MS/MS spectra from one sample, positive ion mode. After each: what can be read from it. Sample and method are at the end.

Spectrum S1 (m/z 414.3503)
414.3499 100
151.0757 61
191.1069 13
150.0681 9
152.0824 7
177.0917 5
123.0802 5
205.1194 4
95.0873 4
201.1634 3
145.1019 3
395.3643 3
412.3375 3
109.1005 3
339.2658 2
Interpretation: By mass alone: 152.0824 C7H10N3O+, 145.1019 C11H13+. Ranked ion formulas (unconfirmed): C24H49NO2P+ (45% of fragment height). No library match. Elutes at 8.3 min.

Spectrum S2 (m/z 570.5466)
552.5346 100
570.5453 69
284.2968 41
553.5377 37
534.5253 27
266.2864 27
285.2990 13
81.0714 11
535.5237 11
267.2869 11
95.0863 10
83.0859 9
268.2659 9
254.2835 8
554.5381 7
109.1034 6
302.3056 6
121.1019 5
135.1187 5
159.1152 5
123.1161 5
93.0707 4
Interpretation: The ion is C35H72NO4+. Elutes at 8.3 min.

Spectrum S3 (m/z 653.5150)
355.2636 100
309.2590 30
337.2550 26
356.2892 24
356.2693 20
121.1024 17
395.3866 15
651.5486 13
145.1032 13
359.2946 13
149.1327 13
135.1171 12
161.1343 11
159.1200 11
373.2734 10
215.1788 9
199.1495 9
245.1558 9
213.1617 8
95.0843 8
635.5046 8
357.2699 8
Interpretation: Likely formula C42H68O5 ([M+H]+, ion C42H69O5+). Likely class: Steroids and steroid derivatives. Elutes at 8.4 min.
Possible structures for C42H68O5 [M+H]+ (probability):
- CCCCCC=CCC=CCCCCCCCC(=O)OC1CCC2(C)C(CCC3C2CC(=O)C2(C)C(C(C)CCC(=O)O)CCC32)C1 (in silico), p=19%
- something else, p=81%
Peak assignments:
- 121.1024 C9H13+
- 135.1171 C10H15+
- 149.1327 C11H17+
- 199.1495 C15H19+
- 309.2590 C23H33+
- 337.2550 C24H33O+
- 355.2636 C24H35O2+
- 635.5046 C42H67O4+ loss of H2O

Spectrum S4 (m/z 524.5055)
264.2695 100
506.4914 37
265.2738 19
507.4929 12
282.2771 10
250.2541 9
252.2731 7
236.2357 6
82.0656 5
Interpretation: Likely formula C33H65NO3 ([M+H]+, ion C33H66NO3+). A better scan would help confirm this. Elutes at 8.4 min.
Peak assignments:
- 82.0656 C5H8N+
- 250.2541 C17H32N+
- 264.2695 C18H34N+

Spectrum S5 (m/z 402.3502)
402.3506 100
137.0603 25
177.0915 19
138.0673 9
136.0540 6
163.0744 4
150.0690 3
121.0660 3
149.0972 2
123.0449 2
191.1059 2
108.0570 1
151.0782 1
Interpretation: By mass alone: 149.0972 C10H13O+, 138.0673 C6H8N3O+, 137.0603 C8H9O2+, 123.0449 C7H7O2+. No formula scored well. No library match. Elutes at 8.4 min.

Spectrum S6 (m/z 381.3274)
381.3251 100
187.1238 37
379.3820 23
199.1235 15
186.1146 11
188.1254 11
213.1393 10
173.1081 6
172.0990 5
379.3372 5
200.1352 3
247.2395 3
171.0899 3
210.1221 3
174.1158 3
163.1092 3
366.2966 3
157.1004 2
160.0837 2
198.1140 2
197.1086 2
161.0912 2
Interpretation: By mass alone: 173.1081 C11H13N2+. No formula scored well. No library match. Elutes at 8.4 min.

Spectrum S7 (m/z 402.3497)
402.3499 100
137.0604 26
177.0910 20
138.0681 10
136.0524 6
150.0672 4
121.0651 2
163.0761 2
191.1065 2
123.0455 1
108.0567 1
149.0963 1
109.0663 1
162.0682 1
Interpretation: By mass alone: 137.0604 C8H9O2+, 121.0651 C8H9O+. No formula scored well. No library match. Elutes at 8.5 min.

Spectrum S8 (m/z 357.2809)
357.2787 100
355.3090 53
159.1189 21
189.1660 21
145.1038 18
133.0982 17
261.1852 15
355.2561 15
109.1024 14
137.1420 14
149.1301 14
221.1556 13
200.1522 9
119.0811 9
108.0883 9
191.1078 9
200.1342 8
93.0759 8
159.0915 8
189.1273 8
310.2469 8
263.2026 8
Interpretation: By mass alone: 133.0982 C5H13N2O2+. No formula scored well. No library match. Elutes at 8.5 min.

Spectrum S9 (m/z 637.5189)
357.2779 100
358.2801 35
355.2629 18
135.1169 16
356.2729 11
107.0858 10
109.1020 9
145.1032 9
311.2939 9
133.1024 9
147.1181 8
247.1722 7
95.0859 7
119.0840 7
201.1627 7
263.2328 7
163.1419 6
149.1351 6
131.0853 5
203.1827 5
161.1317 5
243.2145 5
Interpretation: Ion formula probably C42H69O4+. A better scan would help confirm this. Elutes at 8.5 min.

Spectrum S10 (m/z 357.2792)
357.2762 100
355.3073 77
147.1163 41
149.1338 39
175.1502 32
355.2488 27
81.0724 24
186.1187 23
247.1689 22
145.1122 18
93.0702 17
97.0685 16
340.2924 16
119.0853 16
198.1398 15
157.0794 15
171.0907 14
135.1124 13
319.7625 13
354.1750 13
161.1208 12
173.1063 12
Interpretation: By mass alone: 93.0702 C7H9+. No formula scored well. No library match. Elutes at 8.5 min.

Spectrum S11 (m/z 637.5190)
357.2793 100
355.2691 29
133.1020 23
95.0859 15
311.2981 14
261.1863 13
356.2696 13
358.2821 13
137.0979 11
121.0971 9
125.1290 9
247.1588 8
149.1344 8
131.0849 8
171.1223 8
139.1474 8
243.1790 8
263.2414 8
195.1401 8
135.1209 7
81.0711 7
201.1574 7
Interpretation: Ion formula probably C42H69O4+. Elutes at 8.5 min.
Peak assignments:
- 81.0711 C6H9+
- 95.0859 C7H11+
- 133.1020 C10H13+
- 261.1863 C17H25O2+
- 357.2793 C24H37O2+

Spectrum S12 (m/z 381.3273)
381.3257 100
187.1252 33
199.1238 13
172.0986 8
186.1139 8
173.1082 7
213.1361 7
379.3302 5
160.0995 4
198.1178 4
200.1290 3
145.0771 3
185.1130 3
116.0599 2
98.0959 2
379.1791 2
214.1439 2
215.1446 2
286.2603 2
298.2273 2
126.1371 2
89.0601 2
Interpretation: By mass alone: 173.1082 C11H13N2+, 145.0771 C9H9N2+, 89.0601 C4H9O2+. No formula scored well. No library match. Elutes at 8.5 min.

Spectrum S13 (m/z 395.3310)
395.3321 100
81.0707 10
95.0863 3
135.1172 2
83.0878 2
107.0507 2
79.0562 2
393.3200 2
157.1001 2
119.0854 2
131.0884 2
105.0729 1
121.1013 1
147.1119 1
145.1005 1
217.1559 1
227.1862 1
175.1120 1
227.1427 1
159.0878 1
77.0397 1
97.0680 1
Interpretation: The ion is C28H43O+. Elutes at 8.5 min.

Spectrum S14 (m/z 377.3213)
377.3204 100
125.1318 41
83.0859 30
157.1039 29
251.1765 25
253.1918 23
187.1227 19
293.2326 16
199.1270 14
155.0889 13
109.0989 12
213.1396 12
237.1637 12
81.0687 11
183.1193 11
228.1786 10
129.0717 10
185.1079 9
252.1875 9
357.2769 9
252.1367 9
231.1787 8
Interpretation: Ion formula probably C28H41+. A better scan would help confirm this. Elutes at 8.6 min.

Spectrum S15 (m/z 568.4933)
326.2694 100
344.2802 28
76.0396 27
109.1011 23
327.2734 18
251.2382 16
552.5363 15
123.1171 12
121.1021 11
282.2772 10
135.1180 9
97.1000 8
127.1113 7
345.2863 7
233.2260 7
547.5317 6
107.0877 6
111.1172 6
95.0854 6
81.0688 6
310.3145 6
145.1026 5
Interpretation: [M+H]+ of C34H65NO5; a weak lead is CC(C)CCCCCCCCCCCC(=O)OC(CCCCCCCCCCCC(C)C)CC(=O)NCC(=O)O or something close to it. Likely class: Carboxylic acids and derivatives. Elutes at 8.6 min.
Possible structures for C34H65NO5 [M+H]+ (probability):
- CC(C)CCCCCCCCCCCC(=O)OC(CCCCCCCCCCCC(C)C)CC(=O)NCC(=O)O, p=54%
- CCCCCCCCCCCCCCC(CC(=O)NCC(=O)O)OC(=O)CCCCCCCCCCCC(C)C, p=5%
- something else, p=41%
Peak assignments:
- 76.0396 C2H6NO2+
- 95.0854 C7H11+
- 109.1011 C8H13+
- 111.1172 C8H15+
- 121.1021 C9H13+
- 123.1171 C9H15+
- 135.1180 C10H15+
- 145.1026 C11H13+
- 251.2382 C17H31O+
- 326.2694 C19H36NO3+
- 344.2802 C19H38NO4+

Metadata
Sample origin: Homo sapiens
Mass spectrometer: maXis
Study design: Fecal samples from American Gut Project participants, a subset chosen for high or low plant consumption.
Preparation in this study: Fecal samples extracted with ethanol; C18 reversed-phase UPLC on a Bruker maXis Impact, positive-mode LC-MS/MS.
Method: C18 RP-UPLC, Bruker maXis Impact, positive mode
Material: feces
Extract: ethanol
Dataset: AGP high/low plant consumption subset
